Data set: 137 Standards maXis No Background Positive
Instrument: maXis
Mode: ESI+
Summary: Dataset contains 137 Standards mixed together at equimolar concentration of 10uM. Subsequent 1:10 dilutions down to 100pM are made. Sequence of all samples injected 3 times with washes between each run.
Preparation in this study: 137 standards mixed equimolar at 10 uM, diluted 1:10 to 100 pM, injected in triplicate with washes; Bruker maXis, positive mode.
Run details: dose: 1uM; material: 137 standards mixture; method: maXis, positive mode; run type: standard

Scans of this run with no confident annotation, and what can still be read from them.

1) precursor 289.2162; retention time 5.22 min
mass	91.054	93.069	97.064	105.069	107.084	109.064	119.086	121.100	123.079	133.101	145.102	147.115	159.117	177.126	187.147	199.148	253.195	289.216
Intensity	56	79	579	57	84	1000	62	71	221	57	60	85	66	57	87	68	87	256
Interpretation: Tentatively Testosterone, CC12CCC(=O)C=C1CCC1C2CCC2(C)C(O)CCC12 (C19H28O2, [M+H]+). Likely class: Steroids and steroid derivatives.
Structure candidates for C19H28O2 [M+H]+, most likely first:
- Testosterone, CC12CCC(=O)C=C1CCC1C2CCC2(C)C(O)CCC12: 0.61
- CC1CC2C(CCC3=CC(=O)CCC32C)C2CCC(O)C12: 0.04
- other: 0.35
Peak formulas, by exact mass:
- 289.216 C19H29O2+ precursor
- 253.195 C19H25+ (2 H2O lost)
- 199.148 C15H19+ (C4H10O2 lost)
- 187.147 C14H19+
- 159.117 C12H15+
- 133.101 C10H13+
- 121.100 C9H13+
- 119.086 C9H11+
- 109.064 C7H9O+
- 97.064 C6H9O+
- 91.054 C7H7+

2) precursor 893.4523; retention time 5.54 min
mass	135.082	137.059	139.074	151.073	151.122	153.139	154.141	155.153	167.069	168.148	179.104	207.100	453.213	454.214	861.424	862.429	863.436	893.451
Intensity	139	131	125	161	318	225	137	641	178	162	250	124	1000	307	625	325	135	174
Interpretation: [M+H]+ of C47H64N4O13; a weak lead is COC1C=COC2(C)Oc3c(C)c(O)c4c(O)c(c(C=NN5CCN(C6CCCC6)CC5)c(O)c4c3C2=O)NC(=O)C(CO)=CC=CC(C)C(O)C(C)C(O)C(C)C(OC(C)=O)C1C or something close to it. Likely class: Naphthofurans.
Structure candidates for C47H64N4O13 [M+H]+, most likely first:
- COC1C=COC2(C)Oc3c(C)c(O)c4c(O)c(c(C=NN5CCN(C6CCCC6)CC5)c(O)c4c3C2=O)NC(=O)C(CO)=CC=CC(C)C(O)C(C)C(O)C(C)C(OC(C)=O)C1C: 0.05
- COC1C=COC2(C)Oc3c(C)c(O)c4c(O)c(c(C=NN5CCN(C6CCCC6)CC5)c(O)c4c3C2=O)NC(=O)C(C)=CC=CC(CO)C(O)C(C)C(O)C(C)C(OC(C)=O)C1C: 0.05
- COC1C=COC2(C)Oc3c(C)c(O)c4c(O)c(c(C=NN5CCN(C6CCCC6)CC5)c(O)c4c3C2=O)NC(=O)C(C)=CC2OC2C(C)C(O)C(C)C(O)C(C)C(OC(C)=O)C1C: 0.03
- other: 0.87
Peak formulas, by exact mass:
- 893.451 C47H65N4O13+ precursor
- 861.424 C46H61N4O12+ (CH4O lost)
- 453.213 C24H29N4O5+
- 167.069 C7H9N3O2+•
- 155.153 C9H19N2+
- 153.139 C9H17N2+
- 151.073 C7H9N3O+•
- 139.074 C6H9N3O+•
- 137.059 C8H9O2+

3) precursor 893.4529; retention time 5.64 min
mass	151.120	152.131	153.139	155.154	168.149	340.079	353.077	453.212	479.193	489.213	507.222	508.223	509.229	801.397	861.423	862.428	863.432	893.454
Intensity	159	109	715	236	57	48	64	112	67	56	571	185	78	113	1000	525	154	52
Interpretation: Best ion formula, uncertain: C47H65N4O13+.

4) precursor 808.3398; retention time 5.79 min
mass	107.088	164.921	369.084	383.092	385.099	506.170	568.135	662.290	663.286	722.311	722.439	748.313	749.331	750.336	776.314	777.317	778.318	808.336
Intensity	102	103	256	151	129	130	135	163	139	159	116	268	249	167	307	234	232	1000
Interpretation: [M+Na]+ of C43H51N3O11, probably Rifaximin, COC1C=COC2(C)Oc3c(C)c(O)c4c(O)c(c5c(nc6cc(C)ccn65)c4c3C2=O)NC(=O)C(C)=CC=CC(C)C(O)C(C)C(O)C(C)C(OC(C)=O)C1C.

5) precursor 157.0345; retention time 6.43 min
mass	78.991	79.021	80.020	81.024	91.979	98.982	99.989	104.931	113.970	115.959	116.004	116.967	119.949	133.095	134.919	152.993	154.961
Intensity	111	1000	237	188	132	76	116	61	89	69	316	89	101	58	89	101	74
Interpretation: Ion formula C4H13O2S2+; adduct and structure open. This scan alone may not settle the call. Some main peaks are unassigned, so the spectrum may be mixed.

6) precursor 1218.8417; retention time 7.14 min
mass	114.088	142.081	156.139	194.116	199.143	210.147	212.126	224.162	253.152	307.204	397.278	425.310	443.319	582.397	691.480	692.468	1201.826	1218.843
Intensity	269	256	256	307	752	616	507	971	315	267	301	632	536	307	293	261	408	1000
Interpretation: [M+H]+ of C62H111N11O13; a weak lead is Cyclosporin C, CC=CCC(C)C(O)C1C(=O)NC(C(C)O)C(=O)N(C)CC(=O)N(C)C(CC(C)C)C(=O)NC(C(C)C)C(=O)N(C)C(CC(C)C)C(=O)NC(C)C(=O)NC(C)C(=O)N(C)C(CC(C)C)C(=O)N(C)C(CC(C)C)C(=O)N(C)C(C(C)C)C(=O)N1C or something close to it. Likely class: Peptidomimetics.
Structure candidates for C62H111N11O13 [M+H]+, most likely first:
- Cyclosporin C, CC=CCC(C)C(O)C1C(=O)NC(C(C)O)C(=O)N(C)CC(=O)N(C)C(CC(C)C)C(=O)NC(C(C)C)C(=O)N(C)C(CC(C)C)C(=O)NC(C)C(=O)NC(C)C(=O)N(C)C(CC(C)C)C(=O)N(C)C(CC(C)C)C(=O)N(C)C(C(C)C)C(=O)N1C: 0.58
- CC=CCC(C)C(O)C1C(=O)NC(CC)C(=O)N(C)CC(=O)N(C)C(CC(C)C)C(=O)NC(C)(C(C)O)C(=O)N(C)C(CC(C)C)C(=O)NC(C)C(=O)NC(C)C(=O)N(C)C(CC(C)C)C(=O)N(C)C(CC(C)C)C(=O)N(C)C(C(C)C)C(=O)N1C: 0.09
- CC=CCC(C)C(O)C1C(=O)NC(CCO)C(=O)N(C)CC(=O)N(C)C(CC(C)C)C(=O)NC(C(C)C)C(=O)N(C)C(CC(C)C)C(=O)NC(C)C(=O)NC(C)C(=O)N(C)C(CC(C)C)C(=O)N(C)C(CC(C)C)C(=O)N(C)C(C(C)C)C(=O)N1C: 0.03
- other: 0.30
Peak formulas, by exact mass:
- 1218.843 C62H112N11O13+ precursor
- 307.204 C22H27O+
- 253.152 C9H17N8O+
- 224.162 C9H18N7+
- 212.126 C9H16N4O2+•
- 210.147 C10H18N4O+•
- 199.143 C10H19N2O2+
- 194.116 C11H16NO2+
- 156.139 C9H18NO+

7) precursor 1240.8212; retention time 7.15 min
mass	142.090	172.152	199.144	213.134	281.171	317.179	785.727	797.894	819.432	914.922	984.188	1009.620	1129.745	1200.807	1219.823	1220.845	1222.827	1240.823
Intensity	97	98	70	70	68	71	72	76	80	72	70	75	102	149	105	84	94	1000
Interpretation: Best ion formula, uncertain: C62H111N11NaO13+. This scan alone may not settle the call.

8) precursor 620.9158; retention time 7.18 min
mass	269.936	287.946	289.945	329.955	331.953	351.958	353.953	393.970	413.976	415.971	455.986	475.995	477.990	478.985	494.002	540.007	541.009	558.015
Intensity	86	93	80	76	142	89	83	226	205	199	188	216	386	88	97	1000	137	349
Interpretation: Likely inorganic or metal-containing ion.

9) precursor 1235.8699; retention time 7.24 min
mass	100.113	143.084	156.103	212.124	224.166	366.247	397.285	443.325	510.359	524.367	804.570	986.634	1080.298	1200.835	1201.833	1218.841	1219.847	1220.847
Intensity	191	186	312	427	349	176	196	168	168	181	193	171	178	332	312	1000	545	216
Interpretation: C62H115N12O13+; most likely C62H111N11O13 as [M+NH4]+. No structure assigned.
Structure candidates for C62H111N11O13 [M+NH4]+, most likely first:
- Cyclosporin C, CC=CCC(C)C(O)C1C(=O)NC(C(C)O)C(=O)N(C)CC(=O)N(C)C(CC(C)C)C(=O)NC(C(C)C)C(=O)N(C)C(CC(C)C)C(=O)NC(C)C(=O)NC(C)C(=O)N(C)C(CC(C)C)C(=O)N(C)C(CC(C)C)C(=O)N(C)C(C(C)C)C(=O)N1C: 0.28
- CC=CCC(C)C(O)C1C(=O)NC(CC)C(=O)N(C)CC(=O)N(C)C(CC(C)C)C(=O)NC(C(C)C)C(=O)N(C)C(CC(C)C)C(=O)NC(C)C(=O)NC(C)C(=O)N(C)C(CC(C)C)C(=O)N(C)C(CC(C)C)C(=O)N(C)C(O)(C(C)C)C(=O)N1C: 0.08
- CC=CCC(C)C(O)C1C(=O)NC(CC)C(=O)N(C)CC(=O)N(C)C(CC(C)C)C(=O)NC(C)(C(C)O)C(=O)N(C)C(CC(C)C)C(=O)NC(C)C(=O)NC(C)C(=O)N(C)C(CC(C)C)C(=O)N(C)C(CC(C)C)C(=O)N(C)C(C(C)C)C(=O)N1C: 0.06
- CC=CCC(C)C(O)C1C(=O)NC(CC)C(=O)N(C)CC(=O)N(C)C(CC(C)C)C(=O)NC(C(C)C)C(=O)N(C)C(CC(C)C)C(=O)NC(CO)C(=O)NC(C)C(=O)N(C)C(CC(C)C)C(=O)N(C)C(CC(C)C)C(=O)N(C)C(C(C)C)C(=O)N1C: 0.06
- CC=CC(C)C(O)C1C(=O)NC(C(C)O)C(=O)N(C)CC(=O)N(C)C(CC(C)C)C(=O)NC(C(C)C)C(=O)N(C)C(CC(C)C)C(=O)NC(C)C(=O)NC(C)C(=O)N(C)C(CC(C)C)C(=O)N(C)C(CC(C)C)C(=O)N(C)C(CC(C)C)C(=O)N1C: 0.05
- other: 0.47
Peak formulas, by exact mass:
- 1219.847 C62H113N11O13+•
- 1218.841 C62H112N11O13+ (NH3 lost)
- 986.634 C46H86N10O13+•
- 443.325 C27H43N2O3+
- 397.285 C25H37N2O2+
- 366.247 C17H36NO7+
- 212.124 C6H18N3O5+
- 143.084 C11H11+
- 100.113 C6H14N+

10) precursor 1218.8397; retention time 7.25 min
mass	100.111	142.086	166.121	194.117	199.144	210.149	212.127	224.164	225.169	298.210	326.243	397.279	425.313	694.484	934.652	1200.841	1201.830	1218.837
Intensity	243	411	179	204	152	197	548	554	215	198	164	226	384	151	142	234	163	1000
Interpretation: C62H112N11O13+; most likely C62H111N11O13 as [M+H]+. No structure assigned. This scan alone may not settle the call.
Structure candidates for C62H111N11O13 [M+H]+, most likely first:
- Cyclosporin C, CC=CCC(C)C(O)C1C(=O)NC(C(C)O)C(=O)N(C)CC(=O)N(C)C(CC(C)C)C(=O)NC(C(C)C)C(=O)N(C)C(CC(C)C)C(=O)NC(C)C(=O)NC(C)C(=O)N(C)C(CC(C)C)C(=O)N(C)C(CC(C)C)C(=O)N(C)C(C(C)C)C(=O)N1C: 0.28
- [8'-Hydroxy-MeBmt]1-CsA, CCC1NC(=O)C(C(O)C(C)CC=CCO)N(C)C(=O)C(C(C)C)N(C)C(=O)C(CC(C)C)N(C)C(=O)C(CC(C)C)N(C)C(=O)C(C)NC(=O)C(C)NC(=O)C(CC(C)C)N(C)C(=O)C(C(C)C)NC(=O)C(CC(C)C)N(C)C(=O)CN(C)C1=O: 0.20
- CC=CCC(C)C(O)C1C(=O)NC(CCO)C(=O)N(C)CC(=O)N(C)C(CC(C)C)C(=O)NC(C(C)C)C(=O)N(C)C(CC(C)C)C(=O)NC(C)C(=O)NC(C)C(=O)N(C)C(CC(C)C)C(=O)N(C)C(CC(C)C)C(=O)N(C)C(C(C)C)C(=O)N1C: 0.07
- CCC1NC(=O)C(C2OC(C)(O)CCC2C)N(C)C(=O)C(C(C)C)N(C)C(=O)C(CC(C)C)N(C)C(=O)C(CC(C)C)N(C)C(=O)C(C)NC(=O)C(C)NC(=O)C(CC(C)C)N(C)C(=O)C(C(C)C)NC(=O)C(CC(C)C)N(C)C(=O)CN(C)C1=O: 0.06
- CC=CCC(C)C(O)C1C(=O)NC(CC)C(=O)N(C)CC(=O)N(C)C(CC(C)(C)O)C(=O)NC(C(C)C)C(=O)N(C)C(CC(C)C)C(=O)NC(C)C(=O)NC(C)C(=O)N(C)C(CC(C)C)C(=O)N(C)C(CC(C)C)C(=O)N(C)C(C(C)C)C(=O)N1C: 0.04
- other: 0.35
Peak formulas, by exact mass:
- 1218.837 C62H112N11O13+ precursor
- 425.313 C23H37N8+
- 326.243 C17H32N3O3+
- 298.210 C13H26N6O2+•
- 224.164 C13H22NO2+
- 210.149 C12H20NO2+
- 199.144 C10H19N2O2+
- 194.117 C11H16NO2+
- 166.121 C8H14N4+•
- 142.086 C7H12NO2+

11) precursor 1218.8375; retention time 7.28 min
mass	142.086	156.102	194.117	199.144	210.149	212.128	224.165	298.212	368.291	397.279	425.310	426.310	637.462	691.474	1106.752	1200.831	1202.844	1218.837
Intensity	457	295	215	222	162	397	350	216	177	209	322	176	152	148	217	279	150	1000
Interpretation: C62H112N11O13+; most likely C62H111N11O13 as [M+H]+. No structure assigned. Likely class: Peptidomimetics.
Structure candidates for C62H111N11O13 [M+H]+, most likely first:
- Cyclosporin C, CC=CCC(C)C(O)C1C(=O)NC(C(C)O)C(=O)N(C)CC(=O)N(C)C(CC(C)C)C(=O)NC(C(C)C)C(=O)N(C)C(CC(C)C)C(=O)NC(C)C(=O)NC(C)C(=O)N(C)C(CC(C)C)C(=O)N(C)C(CC(C)C)C(=O)N(C)C(C(C)C)C(=O)N1C: 0.30
- [8'-Hydroxy-MeBmt]1-CsA, CCC1NC(=O)C(C(O)C(C)CC=CCO)N(C)C(=O)C(C(C)C)N(C)C(=O)C(CC(C)C)N(C)C(=O)C(CC(C)C)N(C)C(=O)C(C)NC(=O)C(C)NC(=O)C(CC(C)C)N(C)C(=O)C(C(C)C)NC(=O)C(CC(C)C)N(C)C(=O)CN(C)C1=O: 0.22
- CC=CCC(C)C(O)C1C(=O)NC(CCO)C(=O)N(C)CC(=O)N(C)C(CC(C)C)C(=O)NC(C(C)C)C(=O)N(C)C(CC(C)C)C(=O)NC(C)C(=O)NC(C)C(=O)N(C)C(CC(C)C)C(=O)N(C)C(CC(C)C)C(=O)N(C)C(C(C)C)C(=O)N1C: 0.08
- CCC1NC(=O)C(C2OC(C)(O)CCC2C)N(C)C(=O)C(C(C)C)N(C)C(=O)C(CC(C)C)N(C)C(=O)C(CC(C)C)N(C)C(=O)C(C)NC(=O)C(C)NC(=O)C(CC(C)C)N(C)C(=O)C(C(C)C)NC(=O)C(CC(C)C)N(C)C(=O)CN(C)C1=O: 0.07
- CC=CCC(C)C(O)C1C(=O)NC(CC)C(=O)N(C)CC(=O)N(C)C(CC(C)(C)O)C(=O)NC(C(C)C)C(=O)N(C)C(CC(C)C)C(=O)NC(C)C(=O)NC(C)C(=O)N(C)C(CC(C)C)C(=O)N(C)C(CC(C)C)C(=O)N(C)C(C(C)C)C(=O)N1C: 0.04
- other: 0.29
Peak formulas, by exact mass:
- 1218.837 C62H112N11O13+ precursor
- 1200.831 C62H110N11O12+ (H2O lost)
- 1106.752 C55H100N11O12+
- 426.310 C26H40N3O2+
- 298.212 C15H28N3O3+
- 224.165 C13H22NO2+
- 212.128 C11H18NO3+
- 210.149 C12H20NO2+
- 199.144 C10H19N2O2+
- 194.117 C11H16NO2+
- 156.102 C8H14NO2+
- 142.086 C7H12NO2+

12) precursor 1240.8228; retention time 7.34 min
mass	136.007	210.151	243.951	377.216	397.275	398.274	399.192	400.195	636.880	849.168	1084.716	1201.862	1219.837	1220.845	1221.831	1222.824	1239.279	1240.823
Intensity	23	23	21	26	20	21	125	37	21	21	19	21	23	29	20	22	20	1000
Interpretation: C62H111N11NaO13+; most likely C62H111N11O13 as [M+Na]+. No structure assigned.

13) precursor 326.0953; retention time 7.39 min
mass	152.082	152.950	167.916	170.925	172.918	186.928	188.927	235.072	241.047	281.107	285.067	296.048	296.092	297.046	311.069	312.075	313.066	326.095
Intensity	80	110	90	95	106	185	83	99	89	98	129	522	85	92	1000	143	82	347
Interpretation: Ion formula C17H16N3O2S+; adduct and structure open. This scan alone may not settle the call.

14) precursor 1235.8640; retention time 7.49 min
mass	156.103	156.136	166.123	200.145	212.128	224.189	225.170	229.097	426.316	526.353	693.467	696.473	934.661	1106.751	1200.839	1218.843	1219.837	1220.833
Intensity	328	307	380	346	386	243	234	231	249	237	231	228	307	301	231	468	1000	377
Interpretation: C62H115N12O13+; most likely C62H111N11O13 as [M+NH4]+. No structure assigned. This scan alone may not settle the call.
Structure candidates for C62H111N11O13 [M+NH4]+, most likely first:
- Cyclosporin C, CC=CCC(C)C(O)C1C(=O)NC(C(C)O)C(=O)N(C)CC(=O)N(C)C(CC(C)C)C(=O)NC(C(C)C)C(=O)N(C)C(CC(C)C)C(=O)NC(C)C(=O)NC(C)C(=O)N(C)C(CC(C)C)C(=O)N(C)C(CC(C)C)C(=O)N(C)C(C(C)C)C(=O)N1C: 0.30
- [8'-Hydroxy-MeBmt]1-CsA, CCC1NC(=O)C(C(O)C(C)CC=CCO)N(C)C(=O)C(C(C)C)N(C)C(=O)C(CC(C)C)N(C)C(=O)C(CC(C)C)N(C)C(=O)C(C)NC(=O)C(C)NC(=O)C(CC(C)C)N(C)C(=O)C(C(C)C)NC(=O)C(CC(C)C)N(C)C(=O)CN(C)C1=O: 0.10
- CC=CCC(C)C(O)C1C(=O)NC(CC)C(=O)N(C)C(C)C(=O)N(C)C(C(C)CO)C(=O)NC(C(C)C)C(=O)N(C)C(CC(C)C)C(=O)NC(C)C(=O)NC(C)C(=O)N(C)C(CC(C)C)C(=O)N(C)C(CC(C)C)C(=O)N(C)C(C(C)C)C(=O)N1C: 0.05
- CC=CCC(C)C(O)C1C(=O)NC(C(C)O)C(=O)N(C)CC(=O)N(C)C(CC(C)C)C(=O)NC(CC(C)C)C(=O)N(C)C(CC(C)C)C(=O)NC(C)C(=O)NC(C)C(=O)N(C)C(CC(C)C)C(=O)NC(CC(C)C)C(=O)N(C)C(C(C)C)C(=O)N1C: 0.04
- CC=CCC(C)C(O)C1C(=O)NC(CC)C(=O)N(C)CC(=O)N(C)C(CC(C)C)C(=O)NC(C(C)C)C(=O)N(C)C(CC(C)C)C(=O)NC(C)C(=O)NC(C)C(=O)N(C)C(CC(C)C)C(=O)N(C)C(CC(C)C)C(=O)N(C)C(O)(C(C)C)C(=O)N1C: 0.03
- other: 0.48
Peak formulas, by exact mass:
- 1219.837 C61H111N12O13+ (CH4 lost)
- 1218.843 C62H112N11O13+ (NH3 lost)
- 1106.751 C55H100N11O12+
- 229.097 C13H13N2O2+
- 225.170 C11H21N4O+
- 212.128 C11H18NO3+
- 166.123 C10H16NO+

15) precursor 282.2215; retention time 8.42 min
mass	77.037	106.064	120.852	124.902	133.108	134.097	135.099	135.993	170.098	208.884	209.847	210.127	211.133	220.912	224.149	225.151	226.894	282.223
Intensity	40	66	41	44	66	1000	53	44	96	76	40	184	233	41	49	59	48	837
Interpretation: [M+H]+ of C20H27N; probably DBDPA, CC(C)(C)c1ccc(Nc2ccc(C(C)(C)C)cc2)cc1 or a near isomer.
Structure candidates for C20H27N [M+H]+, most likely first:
- DBDPA, CC(C)(C)c1ccc(Nc2ccc(C(C)(C)C)cc2)cc1: 0.47
- N-phenyl-4-(2,4,4-trimethylpentan-2-yl)aniline, CC(C)(C)CC(C)(C)c1ccc(Nc2ccccc2)cc1: 0.17
- other: 0.36
Peak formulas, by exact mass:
- 282.223 C20H28N+ precursor
- 210.127 C15H16N+ (C5H12 lost)
- 134.097 C9H12N+
- 106.064 C7H8N+

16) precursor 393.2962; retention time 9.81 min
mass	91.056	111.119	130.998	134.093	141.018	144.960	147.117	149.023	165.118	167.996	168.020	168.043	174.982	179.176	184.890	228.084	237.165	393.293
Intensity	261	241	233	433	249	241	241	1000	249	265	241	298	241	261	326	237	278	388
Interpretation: Fragments with one fitting formula: 147.117 C11H15+, 141.018 C6H5O4+.

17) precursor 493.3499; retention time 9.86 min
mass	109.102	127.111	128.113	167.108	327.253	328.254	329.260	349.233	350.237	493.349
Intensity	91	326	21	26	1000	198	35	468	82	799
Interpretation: Best ion formula, uncertain: C27H50NaO6+.
Peak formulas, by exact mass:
- 493.349 C27H50NaO6+ precursor
- 349.233 C19H34NaO4+
- 327.253 C19H35O4+
- 127.111 C8H15O+
- 109.102 C8H13+

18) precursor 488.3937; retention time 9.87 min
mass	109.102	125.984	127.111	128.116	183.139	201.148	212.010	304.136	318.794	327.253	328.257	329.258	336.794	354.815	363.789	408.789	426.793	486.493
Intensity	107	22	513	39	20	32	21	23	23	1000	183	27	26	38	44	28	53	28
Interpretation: Best ion formula, uncertain: C27H54NO6+.
Peak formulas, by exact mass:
- 327.253 C19H35O4+
- 127.111 C8H15O+

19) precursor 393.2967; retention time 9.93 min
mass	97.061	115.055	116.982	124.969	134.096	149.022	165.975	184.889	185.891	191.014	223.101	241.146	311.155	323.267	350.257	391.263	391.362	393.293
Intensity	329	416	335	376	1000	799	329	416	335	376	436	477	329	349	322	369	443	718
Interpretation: Fragments with one fitting formula: 134.096 C9H12N+.

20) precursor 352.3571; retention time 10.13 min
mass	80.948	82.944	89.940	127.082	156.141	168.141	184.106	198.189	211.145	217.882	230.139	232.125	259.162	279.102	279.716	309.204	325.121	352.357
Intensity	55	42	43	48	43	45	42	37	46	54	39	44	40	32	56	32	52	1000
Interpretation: Best ion formula, uncertain: C23H46NO+. This scan alone may not settle the call.

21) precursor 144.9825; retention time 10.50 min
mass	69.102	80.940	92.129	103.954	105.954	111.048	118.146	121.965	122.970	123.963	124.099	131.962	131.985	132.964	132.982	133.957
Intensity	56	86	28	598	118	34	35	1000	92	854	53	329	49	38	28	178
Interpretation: Likely inorganic or metal-containing ion.

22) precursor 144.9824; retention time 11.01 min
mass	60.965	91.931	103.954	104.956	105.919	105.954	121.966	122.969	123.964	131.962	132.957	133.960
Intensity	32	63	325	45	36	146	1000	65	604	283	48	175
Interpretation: Likely inorganic or metal-containing ion.

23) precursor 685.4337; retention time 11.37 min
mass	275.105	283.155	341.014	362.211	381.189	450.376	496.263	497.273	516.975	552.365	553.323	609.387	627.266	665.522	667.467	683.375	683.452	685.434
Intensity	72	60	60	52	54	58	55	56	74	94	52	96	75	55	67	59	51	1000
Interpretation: Best ion formula, uncertain: C42H63NaO4P+. This ion alone may not settle the call.

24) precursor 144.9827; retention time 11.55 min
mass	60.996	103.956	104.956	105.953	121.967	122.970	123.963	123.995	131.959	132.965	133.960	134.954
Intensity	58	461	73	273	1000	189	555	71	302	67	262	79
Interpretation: Likely inorganic or metal-containing ion.

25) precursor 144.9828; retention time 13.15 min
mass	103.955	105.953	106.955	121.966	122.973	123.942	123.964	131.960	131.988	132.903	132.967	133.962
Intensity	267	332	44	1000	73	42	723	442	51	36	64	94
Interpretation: Likely inorganic or metal-containing ion.

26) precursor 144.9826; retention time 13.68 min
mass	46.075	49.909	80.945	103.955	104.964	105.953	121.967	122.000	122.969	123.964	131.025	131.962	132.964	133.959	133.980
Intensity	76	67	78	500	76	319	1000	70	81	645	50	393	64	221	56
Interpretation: Likely inorganic or metal-containing ion.

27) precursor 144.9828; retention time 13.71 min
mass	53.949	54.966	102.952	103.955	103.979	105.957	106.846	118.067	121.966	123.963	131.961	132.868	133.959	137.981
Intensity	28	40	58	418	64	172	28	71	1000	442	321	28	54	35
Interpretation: Likely inorganic or metal-containing ion.
